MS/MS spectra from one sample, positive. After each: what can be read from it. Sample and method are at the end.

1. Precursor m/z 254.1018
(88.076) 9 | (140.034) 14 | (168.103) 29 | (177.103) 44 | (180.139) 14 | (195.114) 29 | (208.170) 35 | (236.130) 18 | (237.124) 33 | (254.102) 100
Tentative composition C12H16NO5+. This ion alone may not settle the call. Retention 770 s.

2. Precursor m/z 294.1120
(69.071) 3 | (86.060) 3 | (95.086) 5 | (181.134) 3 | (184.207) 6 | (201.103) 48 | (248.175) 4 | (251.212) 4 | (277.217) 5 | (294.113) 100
Low-mass fragments fit 95.086 C7H11+, 86.060 C4H8NO+, 69.071 C5H9+. No formula scored well. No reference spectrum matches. Retention 770 s.

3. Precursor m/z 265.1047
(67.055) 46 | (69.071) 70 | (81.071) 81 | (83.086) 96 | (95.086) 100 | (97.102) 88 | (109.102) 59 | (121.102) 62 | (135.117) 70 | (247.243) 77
Low-mass fragments fit 135.117 C10H15+, 121.102 C9H13+, 109.102 C8H13+, 97.102 C7H13+, 95.086 C7H11+, 83.086 C6H11+, 81.071 C6H9+, 69.071 C5H9+, 67.055 C5H7+. Formula candidates: C18H17S+ 0.19; C12H18NaO5+ 0.08. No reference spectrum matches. Retention 770 s.

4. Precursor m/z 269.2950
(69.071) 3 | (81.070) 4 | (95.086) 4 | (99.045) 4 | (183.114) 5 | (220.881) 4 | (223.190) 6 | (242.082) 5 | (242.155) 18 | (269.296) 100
Low-mass fragments fit 69.071 C5H9+. No formula scored well. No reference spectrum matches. Retention 770 s.

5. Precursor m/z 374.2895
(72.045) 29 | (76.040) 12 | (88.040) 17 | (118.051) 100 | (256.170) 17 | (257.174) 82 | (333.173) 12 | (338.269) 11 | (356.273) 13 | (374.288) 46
Low-mass fragments fit 118.051 C4H8NO3+, 88.040 C3H6NO2+, 76.040 C2H6NO2+, 72.045 C3H6NO+. No formula scored well. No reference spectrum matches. Retention 771 s.

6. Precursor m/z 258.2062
(81.071) 23 [C6H9+] | (104.108) 22 | (121.065) 24 [C8H9O+] | (163.076) 29 | (163.148) 29 [C12H19+] | (203.155) 43 | (212.108) 85 | (226.181) 100 [C13H24NO2+] | (230.118) 28 | (240.103) 46
Tentative composition C14H28NO3+. This spectrum alone may not be enough to confirm it. Confidence 0.64. Retention 771 s.

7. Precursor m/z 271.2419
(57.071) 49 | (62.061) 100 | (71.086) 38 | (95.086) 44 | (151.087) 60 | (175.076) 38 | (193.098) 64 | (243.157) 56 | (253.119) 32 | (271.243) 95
Tentative composition C20H31+. This spectrum alone may not be enough to confirm it. Retention 771 s.

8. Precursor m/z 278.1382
(115.965) 32 | (156.991) 7 | (195.920) 4 | (213.932) 15 | (231.944) 4 | (232.134) 100 [C14H18NO2+] | (233.138) 5 | (250.089) 4 | (260.129) 4 | (278.141) 28 [precursor]
Ion C15H20NO4+, likely [M+H]+ of C15H19NO4; structure open. Confidence 0.89. Retention 771 s.

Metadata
Source given for the study: cereal vinegar sediment (food)
Mass spectrometer: Q Exactive HF-X
Extract: 80% methanol
Material: cereal vinegar sediment
Method: positive mode, HSS T3, Q Exactive HF-X
Project: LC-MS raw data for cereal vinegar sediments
Keywords: cereal vinegar sediment, LC-MS
Repository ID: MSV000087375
